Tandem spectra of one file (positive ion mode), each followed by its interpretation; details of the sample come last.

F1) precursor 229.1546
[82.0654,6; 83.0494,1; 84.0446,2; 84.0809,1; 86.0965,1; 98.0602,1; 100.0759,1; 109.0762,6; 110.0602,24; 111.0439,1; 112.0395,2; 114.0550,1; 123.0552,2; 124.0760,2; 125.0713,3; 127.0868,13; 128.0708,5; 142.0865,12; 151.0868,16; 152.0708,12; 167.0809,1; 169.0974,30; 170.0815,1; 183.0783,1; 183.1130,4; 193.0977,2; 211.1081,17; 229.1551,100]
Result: Best ion formula, uncertain: C11H21N2O3+. RT = 0.6 min.
Peak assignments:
229.1551: precursor
183.1130: C9H15N2O2+ (loss of C2H6O)
170.0815: C8H12NO3+ (loss of C3H9N)
169.0974: C8H13N2O2+ (loss of C3H8O)
167.0809: C8H11N2O2+ (loss of C3H10O)
152.0708: C8H10NO2+ (loss of C3H11NO)
151.0868: C8H11N2O+ (loss of C3H10O2)
142.0865: C7H12NO2+ (loss of C4H9NO)
128.0708: C6H10NO2+
127.0868: C6H11N2O+
125.0713: C6H9N2O+
124.0760: C7H10NO+
123.0552: C6H7N2O+
112.0395: C5H6NO2+
110.0602: C6H8NO+
109.0762: C6H9N2+
84.0446: C4H6NO+
82.0654: C5H8N+

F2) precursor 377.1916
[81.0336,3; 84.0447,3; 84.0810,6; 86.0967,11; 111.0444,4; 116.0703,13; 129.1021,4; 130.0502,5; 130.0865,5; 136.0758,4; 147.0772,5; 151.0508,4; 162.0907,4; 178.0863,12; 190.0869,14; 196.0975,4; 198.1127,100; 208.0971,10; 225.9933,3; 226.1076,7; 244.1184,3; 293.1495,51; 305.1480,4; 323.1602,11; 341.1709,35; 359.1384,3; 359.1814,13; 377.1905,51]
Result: Best ion formula, uncertain: C16H29N2O8+. RT = 0.7 min.
Peak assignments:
377.1905: precursor
359.1814: C16H27N2O7+ (loss of H2O)
341.1709: C16H25N2O6+ (loss of 2 H2O)
323.1602: C16H23N2O5+ (loss of 3 H2O)
293.1495: C15H21N2O4+ (loss of CH8O4)
226.1076: C11H16NO4+
198.1127: C10H16NO3+
190.0869: C11H12NO2+
178.0863: C10H12NO2+
162.0907: C10H12NO+
147.0772: C5H11N2O3+
130.0865: C6H12NO2+
130.0502: C5H8NO3+
116.0703: C5H10NO2+
86.0967: C5H12N+
84.0810: C5H10N+

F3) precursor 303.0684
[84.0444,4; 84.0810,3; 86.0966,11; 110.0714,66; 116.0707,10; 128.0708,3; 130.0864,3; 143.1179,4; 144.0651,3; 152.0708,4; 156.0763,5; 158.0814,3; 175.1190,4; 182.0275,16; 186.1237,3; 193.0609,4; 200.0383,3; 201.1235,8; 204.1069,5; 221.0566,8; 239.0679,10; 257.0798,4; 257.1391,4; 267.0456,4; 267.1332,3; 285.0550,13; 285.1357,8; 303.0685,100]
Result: Fragments with one fitting formula: 156.0763 C6H10N3O2+, 152.0708 C8H10NO2+, 116.0707 C5H10NO2+, 110.0714 C5H8N3+, 86.0966 C5H12N+, 84.0444 C4H6NO+. RT = 0.8 min

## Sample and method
Source: Mus musculus
Mass spectrometer: Q Exactive
Study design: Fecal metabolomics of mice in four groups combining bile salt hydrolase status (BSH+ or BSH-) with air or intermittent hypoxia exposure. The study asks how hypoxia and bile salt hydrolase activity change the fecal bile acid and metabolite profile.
Sample metadata: material: feces
Data set: IHCair BSH mouse fecal QE
